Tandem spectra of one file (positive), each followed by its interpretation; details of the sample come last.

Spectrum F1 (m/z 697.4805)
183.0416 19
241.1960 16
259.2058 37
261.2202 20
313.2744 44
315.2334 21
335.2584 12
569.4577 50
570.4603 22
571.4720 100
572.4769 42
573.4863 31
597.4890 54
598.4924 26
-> C39H70O8P+; most likely C39H69O8P as [M+H]+. No structure assigned. Likely class: Glycerophospholipids. tR 10.6 min.
Possible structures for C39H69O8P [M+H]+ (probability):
  CCC=CCC=CCC=CCC=CCCCCC(=O)OC(COC(=O)CCCCCCCCCCCCCCC)COP(=O)(O)OCC: 30%
  CCC=CCC=CCC=CCC=CCCCCC(=O)OCC(COP(=O)(O)OCC)OC(=O)CCCCCCCCCCCCCCC (in silico): 3%
  something else: 67%
Peak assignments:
  597.4890: C39H65O4+ (loss of H5O4P)
  573.4863: C37H65O4+
  571.4720: C37H63O4+
  335.2584: C21H35O3+
  315.2334: C21H31O2+
  313.2744: C19H37O3+
  261.2202: C18H29O+
  259.2058: C18H27O+
  241.1960: C18H25+
  183.0416: C5H12O5P+

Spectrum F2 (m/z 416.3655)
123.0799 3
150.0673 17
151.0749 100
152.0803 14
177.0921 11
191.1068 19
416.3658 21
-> Candidate ion formulas, none certain: C26H46N3O+ 0.14. tR 10.9 min.

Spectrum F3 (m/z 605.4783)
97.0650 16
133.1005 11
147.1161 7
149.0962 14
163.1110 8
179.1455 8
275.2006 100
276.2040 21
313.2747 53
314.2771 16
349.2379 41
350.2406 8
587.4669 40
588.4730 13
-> Best ion formula, uncertain: C37H65O6+. tR 10.7 min.
Peak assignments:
  587.4669: C37H63O5+ (loss of H2O)
  349.2379: C21H33O4+
  313.2747: C19H37O3+
  275.2006: C18H27O2+
  163.1110: C11H15O+
  149.0962: C10H13O+
  147.1161: C11H15+
  133.1005: C10H13+
  97.0650: C6H9O+

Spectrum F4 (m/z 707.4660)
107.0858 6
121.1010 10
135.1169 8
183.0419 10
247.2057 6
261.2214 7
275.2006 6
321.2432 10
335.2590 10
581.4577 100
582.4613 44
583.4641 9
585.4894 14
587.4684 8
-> Low-mass fragments fit 135.1169 C10H15+, 121.1010 C9H13+, 107.0858 C8H11+. Candidate ion formulas, none certain: C40H68O8P+ 0.23. tR 10.5 min.

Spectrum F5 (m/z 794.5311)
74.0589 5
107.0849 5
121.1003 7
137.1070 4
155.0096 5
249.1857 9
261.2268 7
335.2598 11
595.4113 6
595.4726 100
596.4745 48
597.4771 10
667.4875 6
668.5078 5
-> Best ion formula, uncertain: C40H76NO14+. This spectrum alone may not be enough to confirm it. tR 10.9 min.
Peak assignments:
  668.5078: C38H70NO8+
  595.4726: C39H63O4+
  335.2598: C21H35O3+
  249.1857: C16H25O2+
  121.1003: C9H13+
  107.0849: C8H11+

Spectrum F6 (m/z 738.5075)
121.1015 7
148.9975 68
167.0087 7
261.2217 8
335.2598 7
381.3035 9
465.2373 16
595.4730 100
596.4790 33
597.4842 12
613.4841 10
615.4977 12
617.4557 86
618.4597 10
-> Best ion formula, uncertain: C41H73NO8P+. tR 10.7 min.
Possible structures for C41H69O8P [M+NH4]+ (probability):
  CCC=CCC=CCC=CCCCCCCCC(=O)OCC(COP(=O)(O)OCC)OC(=O)CCCCCCCC=CCC=CCC=CCC: 19%
  something else: 81%
Peak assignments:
  617.4557: C34H66O7P+
  615.4977: C39H67O5+
  465.2373: C25H38O6P+
  335.2598: C21H35O3+
  261.2217: C18H29O+
  121.1015: C9H13+

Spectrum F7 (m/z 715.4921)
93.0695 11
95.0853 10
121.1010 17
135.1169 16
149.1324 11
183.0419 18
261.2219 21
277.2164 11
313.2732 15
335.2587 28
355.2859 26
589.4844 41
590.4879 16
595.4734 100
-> Best ion formula, uncertain: C39H72O9P+. Another ion of the same compound would help confirm this. tR 10.6 min.
Peak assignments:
  589.4844: C37H65O5+
  355.2859: C21H39O4+
  335.2587: C21H35O3+
  313.2732: C19H37O3+
  277.2164: C18H29O2+
  261.2219: C18H29O+
  183.0419: C5H12O5P+
  149.1324: C11H17+
  135.1169: C10H15+
  121.1010: C9H13+
  95.0853: C7H11+
  93.0695: C7H9+

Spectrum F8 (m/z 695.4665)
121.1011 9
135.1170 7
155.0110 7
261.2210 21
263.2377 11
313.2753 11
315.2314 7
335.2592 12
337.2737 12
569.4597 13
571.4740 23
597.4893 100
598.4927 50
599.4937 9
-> C39H68O8P+; most likely C39H67O8P as [M+H]+. No structure assigned. Likely class: Glycerophospholipids. This scan alone may not settle the call. tR 10.6 min.
Peak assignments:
  598.4927: C39H66O4+•
  597.4893: C39H65O4+ (loss of H3PO4)
  571.4740: C37H63O4+
  569.4597: C37H61O4+
  337.2737: C21H37O3+
  335.2592: C21H35O3+
  315.2314: C21H31O2+
  313.2753: C19H37O3+
  263.2377: C18H31O+
  261.2210: C18H29O+
  155.0110: C3H8O5P+
  135.1170: C10H15+
  121.1011: C9H13+

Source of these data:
Source given for the study: food metagenome
MS platform: maXis
Sample metadata: method: C18 RP-UHPLC, maXis Impact QTOF, positive mode; treatment: raw; material: brussel sprout; extract: ethanol
Title: Qiime2 Metabolomics Plugin - Tutorial - Categorical Data
MassIVE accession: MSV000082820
